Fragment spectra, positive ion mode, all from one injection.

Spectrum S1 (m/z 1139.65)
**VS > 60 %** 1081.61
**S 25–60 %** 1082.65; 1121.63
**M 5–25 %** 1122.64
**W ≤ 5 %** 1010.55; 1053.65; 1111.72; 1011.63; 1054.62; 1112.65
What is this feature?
Likely Aureobasidin A, CCC(C)C1NC(=O)C2CCCN2C(=O)C(Cc2ccccc2)N(C)C(=O)C(Cc2ccccc2)NC(=O)C(C(C)C)N(C)C(=O)C(C(C)CC)OC(=O)C(C(C)(C)O)N(C)C(=O)C(CC(C)C)NC(=O)C(C(C)C)N(C)C1=O or a close isomer (C60H92N8O11, [M+K]+). Another ion of the same compound would help confirm this. (p = 0.77). Retention time: 4.4 min. CE 35.

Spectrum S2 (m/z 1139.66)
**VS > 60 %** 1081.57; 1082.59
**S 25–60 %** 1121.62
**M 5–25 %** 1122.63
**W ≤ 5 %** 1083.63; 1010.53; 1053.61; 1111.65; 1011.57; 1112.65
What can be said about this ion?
[M+K]+ of C60H92N8O11; a weak lead is Aureobasidin A, CCC(C)C1NC(=O)C2CCCN2C(=O)C(Cc2ccccc2)N(C)C(=O)C(Cc2ccccc2)NC(=O)C(C(C)C)N(C)C(=O)C(C(C)CC)OC(=O)C(C(C)(C)O)N(C)C(=O)C(CC(C)C)NC(=O)C(C(C)C)N(C)C1=O or something close to it. Another ion of the same compound would help confirm this. (p = 0.67). Retention time: 4.2 min. CE 35.

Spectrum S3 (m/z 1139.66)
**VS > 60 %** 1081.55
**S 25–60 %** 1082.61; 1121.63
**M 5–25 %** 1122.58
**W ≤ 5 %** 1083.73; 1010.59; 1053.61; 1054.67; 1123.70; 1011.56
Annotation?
Ion formula probably C60H92KN8O11+. Another ion of the same compound would help confirm this. Retention time: 4.2 min. CE 35.

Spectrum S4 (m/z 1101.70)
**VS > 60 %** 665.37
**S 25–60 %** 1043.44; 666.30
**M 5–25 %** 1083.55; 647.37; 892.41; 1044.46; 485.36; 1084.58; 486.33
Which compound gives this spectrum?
[M+H]+ of C60H92N8O11; a weak lead is Aureobasidin A, CCC(C)C1NC(=O)C2CCCN2C(=O)C(Cc2ccccc2)N(C)C(=O)C(Cc2ccccc2)NC(=O)C(C(C)C)N(C)C(=O)C(C(C)CC)OC(=O)C(C(C)(C)O)N(C)C(=O)C(CC(C)C)NC(=O)C(C(C)C)N(C)C1=O or something close to it. This scan alone may not settle the call. (p = 0.52). Retention time: 4.1 min. CE 35.
Chance of each structure for C60H92N8O11 [M+H]+: Aureobasidin A, CCC(C)C1NC(=O)C2CCCN2C(=O)C(Cc2ccccc2)N(C)C(=O)C(Cc2ccccc2)NC(=O)C(C(C)C)N(C)C(=O)C(C(C)CC)OC(=O)C(C(C)(C)O)N(C)C(=O)C(CC(C)C)NC(=O)C(C(C)C)N(C)C1=O, p=52%; CCC(C)C1OC(=O)C(C(C)(C)O)N(C)C(=O)C(CC(C)C)NC(=O)C(C(C)C)N(C)C(=O)C(CC(C)C)NC(=O)C2CCCN2C(=O)C(Cc2ccccc2)N(C)C(=O)C(Cc2ccccc2)NC(=O)C(C(C)C)N(C)C1=O, p=9%; CCC(C)C1NC(=O)C2CCCN2C(=O)C(Cc2ccccc2)N(C)C(=O)C(Cc2ccccc2)NC(=O)C(C(C)C)N(C)C(=O)C(C(C)CC)OC(=O)C(C(O)CC)N(C)C(=O)C(CC(C)C)NC(=O)C(C(C)C)N(C)C1=O, p=4%; CCC(C)C1NC(=O)C2CCCN2C(=O)C(Cc2ccccc2)N(C)C(=O)C(Cc2ccccc2)NC(=O)C(C(C)C)N(C)C(=O)C(C(C)CC)OC(=O)C(C(C)CO)N(C)C(=O)C(CC(C)C)NC(=O)C(C(C)C)N(C)C1=O, p=3%; not listed, p=32%

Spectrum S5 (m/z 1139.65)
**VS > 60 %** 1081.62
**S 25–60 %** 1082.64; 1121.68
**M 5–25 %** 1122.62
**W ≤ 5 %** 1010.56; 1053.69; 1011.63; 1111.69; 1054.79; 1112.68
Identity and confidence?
Ion formula probably C60H92KN8O11+. Another ion of the same compound would help confirm this. Retention time: 3.7 min. CE 35.

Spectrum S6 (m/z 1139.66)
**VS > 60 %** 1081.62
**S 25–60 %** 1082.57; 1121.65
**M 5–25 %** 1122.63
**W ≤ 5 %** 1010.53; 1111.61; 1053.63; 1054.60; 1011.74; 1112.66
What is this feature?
[M+K]+ of C60H92N8O11; a weak lead is Aureobasidin A, CCC(C)C1NC(=O)C2CCCN2C(=O)C(Cc2ccccc2)N(C)C(=O)C(Cc2ccccc2)NC(=O)C(C(C)C)N(C)C(=O)C(C(C)CC)OC(=O)C(C(C)(C)O)N(C)C(=O)C(CC(C)C)NC(=O)C(C(C)C)N(C)C1=O or something close to it. Another ion of the same compound would help confirm this. (p = 0.57). Retention time: 3.9 min. CE 35.

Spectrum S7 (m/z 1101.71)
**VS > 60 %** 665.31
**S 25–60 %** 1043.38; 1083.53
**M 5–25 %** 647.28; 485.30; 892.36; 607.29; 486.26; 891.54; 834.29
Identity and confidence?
[M+H]+ of C60H92N8O11; a weak lead is Aureobasidin A, CCC(C)C1NC(=O)C2CCCN2C(=O)C(Cc2ccccc2)N(C)C(=O)C(Cc2ccccc2)NC(=O)C(C(C)C)N(C)C(=O)C(C(C)CC)OC(=O)C(C(C)(C)O)N(C)C(=O)C(CC(C)C)NC(=O)C(C(C)C)N(C)C1=O or something close to it. This scan alone may not settle the call. (p = 0.52). Retention time: 4.1 min. CE 35.
Chance of each structure for C60H92N8O11 [M+H]+: Aureobasidin A, CCC(C)C1NC(=O)C2CCCN2C(=O)C(Cc2ccccc2)N(C)C(=O)C(Cc2ccccc2)NC(=O)C(C(C)C)N(C)C(=O)C(C(C)CC)OC(=O)C(C(C)(C)O)N(C)C(=O)C(CC(C)C)NC(=O)C(C(C)C)N(C)C1=O, p=52%; CCC(C)C1OC(=O)C(C(C)(C)O)N(C)C(=O)C(CC(C)C)NC(=O)C(C(C)C)N(C)C(=O)C(CC(C)C)NC(=O)C2CCCN2C(=O)C(Cc2ccccc2)N(C)C(=O)C(Cc2ccccc2)NC(=O)C(C(C)C)N(C)C1=O, p=9%; CCC(C)C1NC(=O)C2CCCN2C(=O)C(Cc2ccccc2)N(C)C(=O)C(Cc2ccccc2)NC(=O)C(C(C)C)N(C)C(=O)C(C(C)CC)OC(=O)C(C(O)CC)N(C)C(=O)C(CC(C)C)NC(=O)C(C(C)C)N(C)C1=O, p=4%; CCC(C)C1NC(=O)C2CCCN2C(=O)C(Cc2ccccc2)N(C)C(=O)C(Cc2ccccc2)NC(=O)C(C(C)C)N(C)C(=O)C(C(C)CC)OC(=O)C(C(C)CO)N(C)C(=O)C(CC(C)C)NC(=O)C(C(C)C)N(C)C1=O, p=3%; not listed, p=32%

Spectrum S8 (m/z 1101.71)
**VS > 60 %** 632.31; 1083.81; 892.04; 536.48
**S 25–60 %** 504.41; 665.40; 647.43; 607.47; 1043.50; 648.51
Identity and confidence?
Ion formula probably C60H93N8O11+. This scan alone may not settle the call. Retention time: 4.1 min. CE 35.

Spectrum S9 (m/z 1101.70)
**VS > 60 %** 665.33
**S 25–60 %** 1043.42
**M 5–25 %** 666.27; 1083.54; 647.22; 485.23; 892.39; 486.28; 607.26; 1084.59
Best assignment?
[M+H]+ of C60H92N8O11; a weak lead is Aureobasidin A, CCC(C)C1NC(=O)C2CCCN2C(=O)C(Cc2ccccc2)N(C)C(=O)C(Cc2ccccc2)NC(=O)C(C(C)C)N(C)C(=O)C(C(C)CC)OC(=O)C(C(C)(C)O)N(C)C(=O)C(CC(C)C)NC(=O)C(C(C)C)N(C)C1=O or something close to it. This scan alone may not settle the call. (p = 0.52). Retention time: 4.3 min. CE 35.
Chance of each structure for C60H92N8O11 [M+H]+: Aureobasidin A, CCC(C)C1NC(=O)C2CCCN2C(=O)C(Cc2ccccc2)N(C)C(=O)C(Cc2ccccc2)NC(=O)C(C(C)C)N(C)C(=O)C(C(C)CC)OC(=O)C(C(C)(C)O)N(C)C(=O)C(CC(C)C)NC(=O)C(C(C)C)N(C)C1=O, p=52%; CCC(C)C1OC(=O)C(C(C)(C)O)N(C)C(=O)C(CC(C)C)NC(=O)C(C(C)C)N(C)C(=O)C(CC(C)C)NC(=O)C2CCCN2C(=O)C(Cc2ccccc2)N(C)C(=O)C(Cc2ccccc2)NC(=O)C(C(C)C)N(C)C1=O, p=9%; CCC(C)C1NC(=O)C2CCCN2C(=O)C(Cc2ccccc2)N(C)C(=O)C(Cc2ccccc2)NC(=O)C(C(C)C)N(C)C(=O)C(C(C)CC)OC(=O)C(C(O)CC)N(C)C(=O)C(CC(C)C)NC(=O)C(C(C)C)N(C)C1=O, p=4%; CCC(C)C1NC(=O)C2CCCN2C(=O)C(Cc2ccccc2)N(C)C(=O)C(Cc2ccccc2)NC(=O)C(C(C)C)N(C)C(=O)C(C(C)CC)OC(=O)C(C(C)CO)N(C)C(=O)C(CC(C)C)NC(=O)C(C(C)C)N(C)C1=O, p=3%; not listed, p=32%

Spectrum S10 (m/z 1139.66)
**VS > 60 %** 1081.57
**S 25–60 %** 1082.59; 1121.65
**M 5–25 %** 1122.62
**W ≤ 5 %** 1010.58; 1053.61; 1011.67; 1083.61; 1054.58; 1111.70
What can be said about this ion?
[M+K]+ of C60H92N8O11; a weak lead is Aureobasidin A, CCC(C)C1NC(=O)C2CCCN2C(=O)C(Cc2ccccc2)N(C)C(=O)C(Cc2ccccc2)NC(=O)C(C(C)C)N(C)C(=O)C(C(C)CC)OC(=O)C(C(C)(C)O)N(C)C(=O)C(CC(C)C)NC(=O)C(C(C)C)N(C)C1=O or something close to it. Another ion of the same compound would help confirm this. (p = 0.59). Retention time: 3.8 min. CE 35.

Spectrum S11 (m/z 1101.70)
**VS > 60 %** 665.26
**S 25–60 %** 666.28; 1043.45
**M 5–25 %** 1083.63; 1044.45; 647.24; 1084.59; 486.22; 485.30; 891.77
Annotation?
[M+H]+ of C60H92N8O11; a weak lead is Aureobasidin A, CCC(C)C1NC(=O)C2CCCN2C(=O)C(Cc2ccccc2)N(C)C(=O)C(Cc2ccccc2)NC(=O)C(C(C)C)N(C)C(=O)C(C(C)CC)OC(=O)C(C(C)(C)O)N(C)C(=O)C(CC(C)C)NC(=O)C(C(C)C)N(C)C1=O or something close to it. This scan alone may not settle the call. (p = 0.52). Retention time: 4.2 min. CE 35.
Chance of each structure for C60H92N8O11 [M+H]+: Aureobasidin A, CCC(C)C1NC(=O)C2CCCN2C(=O)C(Cc2ccccc2)N(C)C(=O)C(Cc2ccccc2)NC(=O)C(C(C)C)N(C)C(=O)C(C(C)CC)OC(=O)C(C(C)(C)O)N(C)C(=O)C(CC(C)C)NC(=O)C(C(C)C)N(C)C1=O, p=52%; CCC(C)C1OC(=O)C(C(C)(C)O)N(C)C(=O)C(CC(C)C)NC(=O)C(C(C)C)N(C)C(=O)C(CC(C)C)NC(=O)C2CCCN2C(=O)C(Cc2ccccc2)N(C)C(=O)C(Cc2ccccc2)NC(=O)C(C(C)C)N(C)C1=O, p=9%; CCC(C)C1NC(=O)C2CCCN2C(=O)C(Cc2ccccc2)N(C)C(=O)C(Cc2ccccc2)NC(=O)C(C(C)C)N(C)C(=O)C(C(C)CC)OC(=O)C(C(O)CC)N(C)C(=O)C(CC(C)C)NC(=O)C(C(C)C)N(C)C1=O, p=4%; CCC(C)C1NC(=O)C2CCCN2C(=O)C(Cc2ccccc2)N(C)C(=O)C(Cc2ccccc2)NC(=O)C(C(C)C)N(C)C(=O)C(C(C)CC)OC(=O)C(C(C)CO)N(C)C(=O)C(CC(C)C)NC(=O)C(C(C)C)N(C)C1=O, p=3%; not listed, p=32%

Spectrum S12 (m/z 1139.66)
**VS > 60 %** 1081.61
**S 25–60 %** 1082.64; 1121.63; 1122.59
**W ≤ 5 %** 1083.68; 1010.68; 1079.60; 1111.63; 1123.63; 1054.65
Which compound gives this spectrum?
Likely Aureobasidin A, CCC(C)C1NC(=O)C2CCCN2C(=O)C(Cc2ccccc2)N(C)C(=O)C(Cc2ccccc2)NC(=O)C(C(C)C)N(C)C(=O)C(C(C)CC)OC(=O)C(C(C)(C)O)N(C)C(=O)C(CC(C)C)NC(=O)C(C(C)C)N(C)C1=O or a close isomer (C60H92N8O11, [M+K]+). Another ion of the same compound would help confirm this. (p = 0.78). Retention time: 4.5 min. CE 35.

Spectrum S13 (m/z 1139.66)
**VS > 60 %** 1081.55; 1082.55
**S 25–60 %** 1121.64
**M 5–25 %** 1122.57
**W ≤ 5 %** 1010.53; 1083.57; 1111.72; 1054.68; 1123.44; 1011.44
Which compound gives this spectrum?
Ion formula probably C60H92KN8O11+. Another ion of the same compound would help confirm this. Retention time: 4.2 min. CE 35.

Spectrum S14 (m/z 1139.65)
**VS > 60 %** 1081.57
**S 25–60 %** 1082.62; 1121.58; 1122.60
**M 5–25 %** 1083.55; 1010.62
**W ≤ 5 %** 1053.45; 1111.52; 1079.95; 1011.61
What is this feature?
[M+K]+ of C60H92N8O11; a weak lead is Aureobasidin A, CCC(C)C1NC(=O)C2CCCN2C(=O)C(Cc2ccccc2)N(C)C(=O)C(Cc2ccccc2)NC(=O)C(C(C)C)N(C)C(=O)C(C(C)CC)OC(=O)C(C(C)(C)O)N(C)C(=O)C(CC(C)C)NC(=O)C(C(C)C)N(C)C1=O or something close to it. Another ion of the same compound would help confirm this. (p = 0.58). Retention time: 3.8 min. CE 35.

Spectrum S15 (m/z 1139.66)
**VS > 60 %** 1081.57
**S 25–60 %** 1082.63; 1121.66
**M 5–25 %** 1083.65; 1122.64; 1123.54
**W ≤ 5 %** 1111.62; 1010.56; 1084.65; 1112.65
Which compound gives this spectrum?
[M+K]+ of C60H92N8O11; a weak lead is Aureobasidin A, CCC(C)C1NC(=O)C2CCCN2C(=O)C(Cc2ccccc2)N(C)C(=O)C(Cc2ccccc2)NC(=O)C(C(C)C)N(C)C(=O)C(C(C)CC)OC(=O)C(C(C)(C)O)N(C)C(=O)C(CC(C)C)NC(=O)C(C(C)C)N(C)C1=O or something close to it. Another ion of the same compound would help confirm this. (p = 0.55). Retention time: 3.9 min. CE 35.

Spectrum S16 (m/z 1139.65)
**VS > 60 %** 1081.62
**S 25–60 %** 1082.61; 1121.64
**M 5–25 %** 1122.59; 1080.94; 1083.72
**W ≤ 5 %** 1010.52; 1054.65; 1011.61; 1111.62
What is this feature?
Ion formula probably C60H92KN8O11+. Another ion of the same compound would help confirm this. Retention time: 4.5 min. CE 35.

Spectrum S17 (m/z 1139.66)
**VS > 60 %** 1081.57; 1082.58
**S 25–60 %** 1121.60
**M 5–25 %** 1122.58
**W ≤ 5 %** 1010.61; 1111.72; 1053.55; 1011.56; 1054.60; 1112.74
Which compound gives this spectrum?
[M+K]+ of C60H92N8O11; a weak lead is Aureobasidin A, CCC(C)C1NC(=O)C2CCCN2C(=O)C(Cc2ccccc2)N(C)C(=O)C(Cc2ccccc2)NC(=O)C(C(C)C)N(C)C(=O)C(C(C)CC)OC(=O)C(C(C)(C)O)N(C)C(=O)C(CC(C)C)NC(=O)C(C(C)C)N(C)C1=O or something close to it. Another ion of the same compound would help confirm this. (p = 0.63). Retention time: 3.8 min. CE 35.

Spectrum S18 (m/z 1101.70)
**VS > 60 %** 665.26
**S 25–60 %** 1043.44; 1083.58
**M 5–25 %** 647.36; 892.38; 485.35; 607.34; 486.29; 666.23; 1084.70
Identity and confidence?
[M+H]+ of C60H92N8O11; a weak lead is Aureobasidin A, CCC(C)C1NC(=O)C2CCCN2C(=O)C(Cc2ccccc2)N(C)C(=O)C(Cc2ccccc2)NC(=O)C(C(C)C)N(C)C(=O)C(C(C)CC)OC(=O)C(C(C)(C)O)N(C)C(=O)C(CC(C)C)NC(=O)C(C(C)C)N(C)C1=O or something close to it. This scan alone may not settle the call. (p = 0.52). Retention time: 4.3 min. CE 35.
Chance of each structure for C60H92N8O11 [M+H]+: Aureobasidin A, CCC(C)C1NC(=O)C2CCCN2C(=O)C(Cc2ccccc2)N(C)C(=O)C(Cc2ccccc2)NC(=O)C(C(C)C)N(C)C(=O)C(C(C)CC)OC(=O)C(C(C)(C)O)N(C)C(=O)C(CC(C)C)NC(=O)C(C(C)C)N(C)C1=O, p=52%; CCC(C)C1OC(=O)C(C(C)(C)O)N(C)C(=O)C(CC(C)C)NC(=O)C(C(C)C)N(C)C(=O)C(CC(C)C)NC(=O)C2CCCN2C(=O)C(Cc2ccccc2)N(C)C(=O)C(Cc2ccccc2)NC(=O)C(C(C)C)N(C)C1=O, p=9%; CCC(C)C1NC(=O)C2CCCN2C(=O)C(Cc2ccccc2)N(C)C(=O)C(Cc2ccccc2)NC(=O)C(C(C)C)N(C)C(=O)C(C(C)CC)OC(=O)C(C(O)CC)N(C)C(=O)C(CC(C)C)NC(=O)C(C(C)C)N(C)C1=O, p=4%; CCC(C)C1NC(=O)C2CCCN2C(=O)C(Cc2ccccc2)N(C)C(=O)C(Cc2ccccc2)NC(=O)C(C(C)C)N(C)C(=O)C(C(C)CC)OC(=O)C(C(C)CO)N(C)C(=O)C(CC(C)C)NC(=O)C(C(C)C)N(C)C1=O, p=3%; not listed, p=32%

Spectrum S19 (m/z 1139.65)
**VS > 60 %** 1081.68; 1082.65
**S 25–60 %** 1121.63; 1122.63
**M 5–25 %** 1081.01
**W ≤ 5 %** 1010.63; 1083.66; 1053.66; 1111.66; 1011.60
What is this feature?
[M+K]+ of C60H92N8O11; a weak lead is Aureobasidin A, CCC(C)C1NC(=O)C2CCCN2C(=O)C(Cc2ccccc2)N(C)C(=O)C(Cc2ccccc2)NC(=O)C(C(C)C)N(C)C(=O)C(C(C)CC)OC(=O)C(C(C)(C)O)N(C)C(=O)C(CC(C)C)NC(=O)C(C(C)C)N(C)C1=O or something close to it. Another ion of the same compound would help confirm this. (p = 0.54). Retention time: 3.9 min. CE 35.

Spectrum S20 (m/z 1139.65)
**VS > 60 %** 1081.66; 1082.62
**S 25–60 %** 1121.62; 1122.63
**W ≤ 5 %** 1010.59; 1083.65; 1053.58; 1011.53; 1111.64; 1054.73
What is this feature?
[M+K]+ of C60H92N8O11; a weak lead is Aureobasidin A, CCC(C)C1NC(=O)C2CCCN2C(=O)C(Cc2ccccc2)N(C)C(=O)C(Cc2ccccc2)NC(=O)C(C(C)C)N(C)C(=O)C(C(C)CC)OC(=O)C(C(C)(C)O)N(C)C(=O)C(CC(C)C)NC(=O)C(C(C)C)N(C)C1=O or something close to it. Another ion of the same compound would help confirm this. (p = 0.54). Retention time: 3.7 min. CE 35.

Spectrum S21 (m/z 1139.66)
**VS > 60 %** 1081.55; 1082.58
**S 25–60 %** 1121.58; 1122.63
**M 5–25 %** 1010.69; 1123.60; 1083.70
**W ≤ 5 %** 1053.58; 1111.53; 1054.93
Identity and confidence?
Ion formula probably C60H92KN8O11+. Another ion of the same compound would help confirm this. Retention time: 3.8 min. CE 35.

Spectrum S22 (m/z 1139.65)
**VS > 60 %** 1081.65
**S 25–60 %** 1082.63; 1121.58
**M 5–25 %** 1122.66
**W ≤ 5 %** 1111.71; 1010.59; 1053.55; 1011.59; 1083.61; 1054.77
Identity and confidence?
[M+K]+ of C60H92N8O11; a weak lead is Aureobasidin A, CCC(C)C1NC(=O)C2CCCN2C(=O)C(Cc2ccccc2)N(C)C(=O)C(Cc2ccccc2)NC(=O)C(C(C)C)N(C)C(=O)C(C(C)CC)OC(=O)C(C(C)(C)O)N(C)C(=O)C(CC(C)C)NC(=O)C(C(C)C)N(C)C1=O or something close to it. Another ion of the same compound would help confirm this. (p = 0.52). Retention time: 3.9 min. CE 35.

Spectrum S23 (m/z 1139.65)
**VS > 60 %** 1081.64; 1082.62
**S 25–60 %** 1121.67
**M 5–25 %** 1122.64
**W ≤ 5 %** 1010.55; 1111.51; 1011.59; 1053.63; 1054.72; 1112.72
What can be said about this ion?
Likely Aureobasidin A, CCC(C)C1NC(=O)C2CCCN2C(=O)C(Cc2ccccc2)N(C)C(=O)C(Cc2ccccc2)NC(=O)C(C(C)C)N(C)C(=O)C(C(C)CC)OC(=O)C(C(C)(C)O)N(C)C(=O)C(CC(C)C)NC(=O)C(C(C)C)N(C)C1=O or a close isomer (C60H92N8O11, [M+K]+). Another ion of the same compound would help confirm this. (p = 0.75). Retention time: 4.0 min. CE 35.

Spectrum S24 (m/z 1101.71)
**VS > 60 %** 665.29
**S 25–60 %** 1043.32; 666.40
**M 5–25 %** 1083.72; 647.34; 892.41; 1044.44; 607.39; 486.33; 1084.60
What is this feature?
[M+H]+ of C60H92N8O11; a weak lead is Aureobasidin A, CCC(C)C1NC(=O)C2CCCN2C(=O)C(Cc2ccccc2)N(C)C(=O)C(Cc2ccccc2)NC(=O)C(C(C)C)N(C)C(=O)C(C(C)CC)OC(=O)C(C(C)(C)O)N(C)C(=O)C(CC(C)C)NC(=O)C(C(C)C)N(C)C1=O or something close to it. This scan alone may not settle the call. (p = 0.52). Retention time: 4.0 min. CE 35.
Chance of each structure for C60H92N8O11 [M+H]+: Aureobasidin A, CCC(C)C1NC(=O)C2CCCN2C(=O)C(Cc2ccccc2)N(C)C(=O)C(Cc2ccccc2)NC(=O)C(C(C)C)N(C)C(=O)C(C(C)CC)OC(=O)C(C(C)(C)O)N(C)C(=O)C(CC(C)C)NC(=O)C(C(C)C)N(C)C1=O, p=52%; CCC(C)C1OC(=O)C(C(C)(C)O)N(C)C(=O)C(CC(C)C)NC(=O)C(C(C)C)N(C)C(=O)C(CC(C)C)NC(=O)C2CCCN2C(=O)C(Cc2ccccc2)N(C)C(=O)C(Cc2ccccc2)NC(=O)C(C(C)C)N(C)C1=O, p=9%; CCC(C)C1NC(=O)C2CCCN2C(=O)C(Cc2ccccc2)N(C)C(=O)C(Cc2ccccc2)NC(=O)C(C(C)C)N(C)C(=O)C(C(C)CC)OC(=O)C(C(O)CC)N(C)C(=O)C(CC(C)C)NC(=O)C(C(C)C)N(C)C1=O, p=4%; CCC(C)C1NC(=O)C2CCCN2C(=O)C(Cc2ccccc2)N(C)C(=O)C(Cc2ccccc2)NC(=O)C(C(C)C)N(C)C(=O)C(C(C)CC)OC(=O)C(C(C)CO)N(C)C(=O)C(CC(C)C)NC(=O)C(C(C)C)N(C)C1=O, p=3%; not listed, p=32%

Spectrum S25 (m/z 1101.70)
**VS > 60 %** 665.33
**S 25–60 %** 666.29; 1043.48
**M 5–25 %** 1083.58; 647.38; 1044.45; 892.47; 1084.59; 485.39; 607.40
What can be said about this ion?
[M+H]+ of C60H92N8O11; a weak lead is Aureobasidin A, CCC(C)C1NC(=O)C2CCCN2C(=O)C(Cc2ccccc2)N(C)C(=O)C(Cc2ccccc2)NC(=O)C(C(C)C)N(C)C(=O)C(C(C)CC)OC(=O)C(C(C)(C)O)N(C)C(=O)C(CC(C)C)NC(=O)C(C(C)C)N(C)C1=O or something close to it. (p = 0.56). Retention time: 4.1 min. CE 35.
Chance of each structure for C60H92N8O11 [M+H]+: Aureobasidin A, CCC(C)C1NC(=O)C2CCCN2C(=O)C(Cc2ccccc2)N(C)C(=O)C(Cc2ccccc2)NC(=O)C(C(C)C)N(C)C(=O)C(C(C)CC)OC(=O)C(C(C)(C)O)N(C)C(=O)C(CC(C)C)NC(=O)C(C(C)C)N(C)C1=O, p=56%; not listed, p=44%

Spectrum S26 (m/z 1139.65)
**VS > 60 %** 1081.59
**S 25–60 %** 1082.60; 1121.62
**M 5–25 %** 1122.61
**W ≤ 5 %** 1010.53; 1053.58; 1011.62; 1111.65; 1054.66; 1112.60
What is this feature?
Likely Aureobasidin A, CCC(C)C1NC(=O)C2CCCN2C(=O)C(Cc2ccccc2)N(C)C(=O)C(Cc2ccccc2)NC(=O)C(C(C)C)N(C)C(=O)C(C(C)CC)OC(=O)C(C(C)(C)O)N(C)C(=O)C(CC(C)C)NC(=O)C(C(C)C)N(C)C1=O or a close isomer (C60H92N8O11, [M+K]+). Another ion of the same compound would help confirm this. (p = 0.75). Retention time: 4.0 min. CE 35.

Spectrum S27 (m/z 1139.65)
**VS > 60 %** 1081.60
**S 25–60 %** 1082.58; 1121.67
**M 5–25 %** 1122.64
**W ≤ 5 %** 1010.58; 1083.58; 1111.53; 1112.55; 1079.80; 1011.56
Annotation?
Likely Aureobasidin A, CCC(C)C1NC(=O)C2CCCN2C(=O)C(Cc2ccccc2)N(C)C(=O)C(Cc2ccccc2)NC(=O)C(C(C)C)N(C)C(=O)C(C(C)CC)OC(=O)C(C(C)(C)O)N(C)C(=O)C(CC(C)C)NC(=O)C(C(C)C)N(C)C1=O or a close isomer (C60H92N8O11, [M+K]+). Another ion of the same compound would help confirm this. (p = 0.76). Retention time: 4.4 min. CE 35.

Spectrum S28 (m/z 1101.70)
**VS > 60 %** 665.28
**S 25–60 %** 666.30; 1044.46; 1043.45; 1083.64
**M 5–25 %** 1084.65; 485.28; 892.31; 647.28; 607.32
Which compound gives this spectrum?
[M+H]+ of C60H92N8O11; a weak lead is Aureobasidin A, CCC(C)C1NC(=O)C2CCCN2C(=O)C(Cc2ccccc2)N(C)C(=O)C(Cc2ccccc2)NC(=O)C(C(C)C)N(C)C(=O)C(C(C)CC)OC(=O)C(C(C)(C)O)N(C)C(=O)C(CC(C)C)NC(=O)C(C(C)C)N(C)C1=O or something close to it. This scan alone may not settle the call. (p = 0.52). Retention time: 4.0 min. CE 35.
Chance of each structure for C60H92N8O11 [M+H]+: Aureobasidin A, CCC(C)C1NC(=O)C2CCCN2C(=O)C(Cc2ccccc2)N(C)C(=O)C(Cc2ccccc2)NC(=O)C(C(C)C)N(C)C(=O)C(C(C)CC)OC(=O)C(C(C)(C)O)N(C)C(=O)C(CC(C)C)NC(=O)C(C(C)C)N(C)C1=O, p=52%; CCC(C)C1OC(=O)C(C(C)(C)O)N(C)C(=O)C(CC(C)C)NC(=O)C(C(C)C)N(C)C(=O)C(CC(C)C)NC(=O)C2CCCN2C(=O)C(Cc2ccccc2)N(C)C(=O)C(Cc2ccccc2)NC(=O)C(C(C)C)N(C)C1=O, p=9%; CCC(C)C1NC(=O)C2CCCN2C(=O)C(Cc2ccccc2)N(C)C(=O)C(Cc2ccccc2)NC(=O)C(C(C)C)N(C)C(=O)C(C(C)CC)OC(=O)C(C(O)CC)N(C)C(=O)C(CC(C)C)NC(=O)C(C(C)C)N(C)C1=O, p=4%; CCC(C)C1NC(=O)C2CCCN2C(=O)C(Cc2ccccc2)N(C)C(=O)C(Cc2ccccc2)NC(=O)C(C(C)C)N(C)C(=O)C(C(C)CC)OC(=O)C(C(C)CO)N(C)C(=O)C(CC(C)C)NC(=O)C(C(C)C)N(C)C1=O, p=3%; not listed, p=32%

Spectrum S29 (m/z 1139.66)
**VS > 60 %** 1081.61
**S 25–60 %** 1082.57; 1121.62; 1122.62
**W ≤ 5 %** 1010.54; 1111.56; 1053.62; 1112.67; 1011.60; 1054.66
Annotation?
[M+K]+ of C60H92N8O11; a weak lead is Aureobasidin A, CCC(C)C1NC(=O)C2CCCN2C(=O)C(Cc2ccccc2)N(C)C(=O)C(Cc2ccccc2)NC(=O)C(C(C)C)N(C)C(=O)C(C(C)CC)OC(=O)C(C(C)(C)O)N(C)C(=O)C(CC(C)C)NC(=O)C(C(C)C)N(C)C1=O or something close to it. Another ion of the same compound would help confirm this. (p = 0.58). Retention time: 4.0 min. CE 35.

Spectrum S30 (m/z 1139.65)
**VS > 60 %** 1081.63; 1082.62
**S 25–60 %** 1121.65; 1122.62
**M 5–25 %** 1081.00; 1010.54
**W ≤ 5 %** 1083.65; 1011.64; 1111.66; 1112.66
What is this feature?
Ion formula probably C60H92KN8O11+. Another ion of the same compound would help confirm this. (p = 0.83). Retention time: 4.0 min. CE 35.

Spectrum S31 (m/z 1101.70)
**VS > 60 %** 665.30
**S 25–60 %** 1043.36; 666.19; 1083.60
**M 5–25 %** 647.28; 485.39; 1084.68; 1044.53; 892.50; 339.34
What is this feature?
[M+H]+ of C60H92N8O11; a weak lead is Aureobasidin A, CCC(C)C1NC(=O)C2CCCN2C(=O)C(Cc2ccccc2)N(C)C(=O)C(Cc2ccccc2)NC(=O)C(C(C)C)N(C)C(=O)C(C(C)CC)OC(=O)C(C(C)(C)O)N(C)C(=O)C(CC(C)C)NC(=O)C(C(C)C)N(C)C1=O or something close to it. This scan alone may not settle the call. (p = 0.52). Retention time: 4.2 min. CE 35.
Chance of each structure for C60H92N8O11 [M+H]+: Aureobasidin A, CCC(C)C1NC(=O)C2CCCN2C(=O)C(Cc2ccccc2)N(C)C(=O)C(Cc2ccccc2)NC(=O)C(C(C)C)N(C)C(=O)C(C(C)CC)OC(=O)C(C(C)(C)O)N(C)C(=O)C(CC(C)C)NC(=O)C(C(C)C)N(C)C1=O, p=52%; CCC(C)C1OC(=O)C(C(C)(C)O)N(C)C(=O)C(CC(C)C)NC(=O)C(C(C)C)N(C)C(=O)C(CC(C)C)NC(=O)C2CCCN2C(=O)C(Cc2ccccc2)N(C)C(=O)C(Cc2ccccc2)NC(=O)C(C(C)C)N(C)C1=O, p=9%; CCC(C)C1NC(=O)C2CCCN2C(=O)C(Cc2ccccc2)N(C)C(=O)C(Cc2ccccc2)NC(=O)C(C(C)C)N(C)C(=O)C(C(C)CC)OC(=O)C(C(O)CC)N(C)C(=O)C(CC(C)C)NC(=O)C(C(C)C)N(C)C1=O, p=4%; CCC(C)C1NC(=O)C2CCCN2C(=O)C(Cc2ccccc2)N(C)C(=O)C(Cc2ccccc2)NC(=O)C(C(C)C)N(C)C(=O)C(C(C)CC)OC(=O)C(C(C)CO)N(C)C(=O)C(CC(C)C)NC(=O)C(C(C)C)N(C)C1=O, p=3%; not listed, p=32%

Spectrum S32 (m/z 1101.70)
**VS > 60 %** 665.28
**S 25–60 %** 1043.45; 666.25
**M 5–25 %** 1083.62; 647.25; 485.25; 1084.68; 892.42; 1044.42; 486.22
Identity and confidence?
[M+H]+ of C60H92N8O11; a weak lead is Aureobasidin A, CCC(C)C1NC(=O)C2CCCN2C(=O)C(Cc2ccccc2)N(C)C(=O)C(Cc2ccccc2)NC(=O)C(C(C)C)N(C)C(=O)C(C(C)CC)OC(=O)C(C(C)(C)O)N(C)C(=O)C(CC(C)C)NC(=O)C(C(C)C)N(C)C1=O or something close to it. This scan alone may not settle the call. (p = 0.52). Retention time: 4.4 min. CE 35.
Chance of each structure for C60H92N8O11 [M+H]+: Aureobasidin A, CCC(C)C1NC(=O)C2CCCN2C(=O)C(Cc2ccccc2)N(C)C(=O)C(Cc2ccccc2)NC(=O)C(C(C)C)N(C)C(=O)C(C(C)CC)OC(=O)C(C(C)(C)O)N(C)C(=O)C(CC(C)C)NC(=O)C(C(C)C)N(C)C1=O, p=52%; CCC(C)C1OC(=O)C(C(C)(C)O)N(C)C(=O)C(CC(C)C)NC(=O)C(C(C)C)N(C)C(=O)C(CC(C)C)NC(=O)C2CCCN2C(=O)C(Cc2ccccc2)N(C)C(=O)C(Cc2ccccc2)NC(=O)C(C(C)C)N(C)C1=O, p=4%; CCC(C)C1N=C(O)C2CCCN2C(=O)C(C(O)c2ccccc2)N(C)C(=O)C(Cc2ccccc2)N=C(O)C(C(C)C)N(C)C(=O)C(C(C)CC)OC(=O)C(C(C)C)N(C)C(=O)C(CC(C)C)N=C(O)C(C(C)C)N(C)C1=O, p=4%; not listed, p=40%

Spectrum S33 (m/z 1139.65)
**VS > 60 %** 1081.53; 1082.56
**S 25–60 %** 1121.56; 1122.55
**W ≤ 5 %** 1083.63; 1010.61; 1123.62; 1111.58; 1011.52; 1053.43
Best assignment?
Ion formula probably C60H92KN8O11+. Another ion of the same compound would help confirm this. Retention time: 4.4 min. CE 35.

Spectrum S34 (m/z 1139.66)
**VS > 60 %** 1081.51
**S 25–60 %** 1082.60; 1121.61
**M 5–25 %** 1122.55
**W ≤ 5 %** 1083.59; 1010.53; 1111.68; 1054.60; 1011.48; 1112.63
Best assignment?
Ion formula probably C60H92KN8O11+. Another ion of the same compound would help confirm this. Retention time: 4.2 min. CE 35.

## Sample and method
Listed for the study as a whole: Arabidopsis thaliana, blank sample
Instrument: LTQ-FT (Thermo Fisher Scientific)
This injection: ecotype: Col-0; genotype: wild-type; tissue: leaf; organism: Arabidopsis thaliana
Project: Arabidopsis thaliana leaf metabolite analysis
Accession: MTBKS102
